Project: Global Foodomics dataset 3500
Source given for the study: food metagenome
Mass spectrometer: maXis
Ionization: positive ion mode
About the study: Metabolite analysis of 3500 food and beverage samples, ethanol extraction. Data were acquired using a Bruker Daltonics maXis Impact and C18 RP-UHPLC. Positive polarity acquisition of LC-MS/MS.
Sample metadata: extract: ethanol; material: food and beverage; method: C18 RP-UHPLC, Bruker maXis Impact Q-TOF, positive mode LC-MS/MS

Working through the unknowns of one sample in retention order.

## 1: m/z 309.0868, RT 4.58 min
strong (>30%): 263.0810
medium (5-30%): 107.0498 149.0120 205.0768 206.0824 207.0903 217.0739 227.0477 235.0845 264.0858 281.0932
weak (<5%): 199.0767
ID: [M+H]+ of C17H12N2O4, probably Flazin, O=C(O)c1cc2c([nH]c3ccccc32)c(-c2ccc(CO)o2)n1.
Possible structures for C17H12N2O4 [M+H]+ (probability): Flazin, O=C(O)c1cc2c([nH]c3ccccc32)c(-c2ccc(CO)o2)n1 (80%); something else (20%)

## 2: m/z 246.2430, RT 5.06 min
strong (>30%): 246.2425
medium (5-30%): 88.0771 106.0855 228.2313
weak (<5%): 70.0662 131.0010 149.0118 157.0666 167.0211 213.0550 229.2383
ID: Composition C14H32NO2+; not identified further. A better scan would help confirm this.

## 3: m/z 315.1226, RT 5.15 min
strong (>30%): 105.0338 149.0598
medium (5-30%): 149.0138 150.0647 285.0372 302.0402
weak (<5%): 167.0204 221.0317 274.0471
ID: [M+H]+ of C18H18O5, probably Diethylene glycol dibenzoate, O=C(OCCOCCOC(=O)c1ccccc1)c1ccccc1. A better scan would help confirm this.
Possible structures for C18H18O5 [M+H]+ (probability): Diethylene glycol dibenzoate, O=C(OCCOCCOC(=O)c1ccccc1)c1ccccc1 (77%); something else (23%)

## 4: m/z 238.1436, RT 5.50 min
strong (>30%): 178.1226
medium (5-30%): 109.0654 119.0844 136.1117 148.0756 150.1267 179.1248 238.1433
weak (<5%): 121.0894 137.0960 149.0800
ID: Main product ions: 178.1226 C11H16NO+, 148.0756 C9H10NO+, 136.1117 C9H14N+, 109.0654 C7H9O+. Likely formula C13H19NO3 ([M+H]+, ion C13H20NO3+).

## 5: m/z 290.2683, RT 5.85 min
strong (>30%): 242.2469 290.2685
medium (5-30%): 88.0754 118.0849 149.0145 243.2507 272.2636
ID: Likely formula C16H35NO3 ([M+H]+, ion C16H36NO3+).
Possible structures for C16H35NO3 [M+H]+ (probability): N,N-bis(2-hydroxyethyl)dodecan-1-amine oxide, CCCCCCCCCCCC[N+]([O-])(CCO)CCO (46%); something else (54%)

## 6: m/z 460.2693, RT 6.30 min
strong (>30%): 119.0852 135.0802
medium (5-30%): 107.0839 120.0895 129.0538
weak (<5%): 111.0455 133.0643 136.0814 147.0631 281.1397 415.2100
ID: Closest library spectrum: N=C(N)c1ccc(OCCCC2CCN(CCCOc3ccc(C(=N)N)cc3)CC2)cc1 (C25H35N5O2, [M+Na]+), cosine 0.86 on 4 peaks; too weak to name it. No confident formula. Low-mass fragments fit 135.0802 C9H11O+, 119.0852 C9H11+.

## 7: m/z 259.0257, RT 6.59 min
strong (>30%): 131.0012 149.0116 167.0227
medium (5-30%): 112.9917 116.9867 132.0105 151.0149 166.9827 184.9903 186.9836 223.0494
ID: Likely metal adduct ion.

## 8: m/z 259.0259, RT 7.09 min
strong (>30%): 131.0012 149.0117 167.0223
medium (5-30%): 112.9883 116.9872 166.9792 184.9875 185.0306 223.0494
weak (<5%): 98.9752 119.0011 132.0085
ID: Likely metal adduct ion.

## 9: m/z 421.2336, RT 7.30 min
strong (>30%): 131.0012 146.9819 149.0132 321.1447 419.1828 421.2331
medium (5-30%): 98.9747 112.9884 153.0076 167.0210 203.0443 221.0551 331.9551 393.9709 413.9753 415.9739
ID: Peaks explained: 221.0551 C6H15NaO5P+, 203.0443 C6H13NaO4P+, 146.9819 C2H5NaO4P+. [M+Na]+ of C18H39O7P, probably Tri(butoxyethyl)phosphate, CCCCOCCOP(=O)(OCCOCCCC)OCCOCCCC.
Possible structures for C18H39O7P [M+Na]+ (probability): Tri(butoxyethyl)phosphate, CCCCOCCOP(=O)(OCCOCCCC)OCCOCCCC (89%); something else (11%)

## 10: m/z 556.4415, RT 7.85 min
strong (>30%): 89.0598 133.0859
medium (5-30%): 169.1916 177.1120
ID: Likely Octaethylene glycol monododecyl ether, CCCCCCCCCCCCOCCOCCOCCOCCOCCOCCOCCOCCO or a close isomer (C28H58O9, [M+NH4]+).
Possible structures for C28H58O9 [M+NH4]+ (probability): Octaethylene glycol monododecyl ether, CCCCCCCCCCCCOCCOCCOCCOCCOCCOCCOCCOCCO (72%); something else (28%)

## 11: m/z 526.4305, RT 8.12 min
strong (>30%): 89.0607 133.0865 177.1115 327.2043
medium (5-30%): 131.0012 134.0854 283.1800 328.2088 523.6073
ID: Ion formula probably C27H60NO8+. The call may need more than this one scan.
Possible structures for C27H56O8 [M+NH4]+ (probability): CCCCCCCCCCCCCOCCOCCOCCOCCOCCOCCOCCO (8%); CC(C)CCCCCCCCCCOCCOCCOCCOCCOCCOCCOCCO (6%); something else (86%)

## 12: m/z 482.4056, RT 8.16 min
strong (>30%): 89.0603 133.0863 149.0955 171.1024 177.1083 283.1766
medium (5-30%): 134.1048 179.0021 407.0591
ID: Likely formula C25H52O7 ([M+NH4]+, ion C25H56NO7+). A better scan would help confirm this.
Possible structures for C25H52O7 [M+NH4]+ (probability): CCCCCCCCCCCCCOCCOCCOCCOCCOCCOCCO (22%); CCCCCCCCCCCC(C)OCCOCCOCCOCCOCCOCCO (in silico) (6%); something else (72%)

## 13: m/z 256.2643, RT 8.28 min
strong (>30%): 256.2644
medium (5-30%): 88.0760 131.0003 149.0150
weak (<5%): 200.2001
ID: Ion formula probably C16H34NO+. A better scan would help confirm this.

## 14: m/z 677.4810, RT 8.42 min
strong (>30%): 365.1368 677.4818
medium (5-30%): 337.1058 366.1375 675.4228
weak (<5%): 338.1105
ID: Ion formula probably C34H70NaO11+. This ion alone may not settle the call.

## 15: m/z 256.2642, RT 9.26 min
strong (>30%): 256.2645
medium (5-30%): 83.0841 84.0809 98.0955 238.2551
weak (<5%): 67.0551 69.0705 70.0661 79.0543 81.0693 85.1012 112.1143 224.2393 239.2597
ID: Composition C16H34NO+; not identified further. May be an in-source fragment.

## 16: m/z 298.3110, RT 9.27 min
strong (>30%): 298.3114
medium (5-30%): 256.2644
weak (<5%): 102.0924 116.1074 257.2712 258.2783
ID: Composition C19H40NO+; not identified further.

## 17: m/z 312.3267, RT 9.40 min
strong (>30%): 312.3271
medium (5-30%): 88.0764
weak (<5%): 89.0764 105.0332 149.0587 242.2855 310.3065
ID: Likely formula C20H41NO ([M+H]+, ion C20H42NO+). A better scan would help confirm this.

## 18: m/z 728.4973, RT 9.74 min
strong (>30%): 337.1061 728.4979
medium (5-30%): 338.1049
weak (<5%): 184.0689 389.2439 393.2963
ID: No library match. Candidate ion formulas, none certain: C43H67N3NaO5+ (score 0.08, explains 100%).

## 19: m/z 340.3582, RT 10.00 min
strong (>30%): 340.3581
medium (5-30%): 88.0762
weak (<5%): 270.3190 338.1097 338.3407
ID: Ion formula probably C22H46NO+.

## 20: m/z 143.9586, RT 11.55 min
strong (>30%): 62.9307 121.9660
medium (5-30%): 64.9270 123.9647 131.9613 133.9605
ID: Likely inorganic or metal-containing ion.

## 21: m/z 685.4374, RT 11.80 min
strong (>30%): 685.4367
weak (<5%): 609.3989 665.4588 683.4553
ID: Ion formula probably C42H63NaO4P+. This ion alone may not settle the call.

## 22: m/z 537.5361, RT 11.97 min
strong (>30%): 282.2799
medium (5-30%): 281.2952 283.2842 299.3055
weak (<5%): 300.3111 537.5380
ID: Fragment formulas: 299.3055 C18H39N2O+, 282.2799 C18H36NO+, 281.2952 C18H37N2+. [M+H]+ of C34H68N2O2; a weak lead is N-[2-(hexadecanoylamino)ethyl]hexadecanamide, CCCCCCCCCCCCCCCC(=O)NCCNC(=O)CCCCCCCCCCCCCCC or something close to it.
Possible structures for C34H68N2O2 [M+H]+ (probability): N-[2-(hexadecanoylamino)ethyl]hexadecanamide, CCCCCCCCCCCCCCCC(=O)NCCNC(=O)CCCCCCCCCCCCCCC (68%); something else (32%)

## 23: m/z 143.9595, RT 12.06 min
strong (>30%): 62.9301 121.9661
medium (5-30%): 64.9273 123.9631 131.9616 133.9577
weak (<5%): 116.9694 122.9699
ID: Likely inorganic or metal-containing ion.

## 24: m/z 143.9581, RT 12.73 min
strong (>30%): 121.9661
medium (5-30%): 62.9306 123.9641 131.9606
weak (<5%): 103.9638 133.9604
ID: Likely inorganic or metal-containing ion.

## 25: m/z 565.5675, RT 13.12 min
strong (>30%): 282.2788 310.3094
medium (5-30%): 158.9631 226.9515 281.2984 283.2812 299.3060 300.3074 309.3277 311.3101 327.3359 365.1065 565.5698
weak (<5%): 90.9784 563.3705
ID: Ion formula probably C36H73N2O2+. The call may need more than this one scan.
Possible structures for C36H72N2O2 [M+H]+ (probability): N-[2-(hexadecanoylamino)ethyl]octadecanamide, CCCCCCCCCCCCCCCCCC(=O)NCCNC(=O)CCCCCCCCCCCCCCC (11%); CCCCCCCCCCCCCCCC(=O)NCCN(CC)C(=O)CCCCCCCCCCCCCCC (in silico) (5%); something else (84%)
